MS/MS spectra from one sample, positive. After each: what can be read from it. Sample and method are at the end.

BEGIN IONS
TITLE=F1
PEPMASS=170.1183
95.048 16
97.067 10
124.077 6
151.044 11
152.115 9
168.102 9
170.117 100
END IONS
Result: Tentative composition C9H16NO2+. Retention time: 0.9 min.

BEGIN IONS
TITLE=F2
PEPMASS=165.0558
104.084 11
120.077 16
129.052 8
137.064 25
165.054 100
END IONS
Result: Tentative composition C9H9O3+. A better scan would help confirm this. Retention time: 1.2 min.

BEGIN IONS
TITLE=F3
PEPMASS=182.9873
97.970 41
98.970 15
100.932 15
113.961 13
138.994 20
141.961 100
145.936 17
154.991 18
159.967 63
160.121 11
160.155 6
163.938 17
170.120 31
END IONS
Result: Probably not a sample metabolite as such: iron adduct ion, FeC5H7N2O2+. (p = 0.70). Retention time: 1.0 min.

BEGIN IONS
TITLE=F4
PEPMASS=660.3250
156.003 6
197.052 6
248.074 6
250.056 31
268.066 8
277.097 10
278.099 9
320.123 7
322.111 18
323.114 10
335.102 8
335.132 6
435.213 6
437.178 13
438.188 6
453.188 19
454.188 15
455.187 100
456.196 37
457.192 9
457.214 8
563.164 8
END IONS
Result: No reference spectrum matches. Candidate ion formulas, none certain: C31H50NO14+ 0.13. Retention time: 0.9 min.

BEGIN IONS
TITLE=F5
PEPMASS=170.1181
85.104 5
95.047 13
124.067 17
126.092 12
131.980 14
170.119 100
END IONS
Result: Tentative composition C9H16NO2+. Retention time: 0.9 min.

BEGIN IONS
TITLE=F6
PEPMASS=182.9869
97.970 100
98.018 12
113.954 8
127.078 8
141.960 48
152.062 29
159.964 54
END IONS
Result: Probably not a sample metabolite as such: iron adduct ion, FeC5H7N2O2+. (p = 0.70). Retention time: 1.0 min.

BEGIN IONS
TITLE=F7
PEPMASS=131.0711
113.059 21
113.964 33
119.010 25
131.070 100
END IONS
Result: C6H11O3+; most likely C6H10O3 as [M+H]+. No structure assigned. Retention time: 1.2 min.

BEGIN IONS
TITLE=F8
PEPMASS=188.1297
102.056 11 C4H8NO2+
143.120 2
153.094 5
155.116 1
170.117 8 C9H16NO2+
188.128 100 precursor
END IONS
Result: Tentative composition C9H18NO3+. (p = 0.55). Retention time: 0.8 min.

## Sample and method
MS platform: maXis
Preparation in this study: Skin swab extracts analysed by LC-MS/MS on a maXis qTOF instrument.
Run type: pooled QC
Study: skin swabs
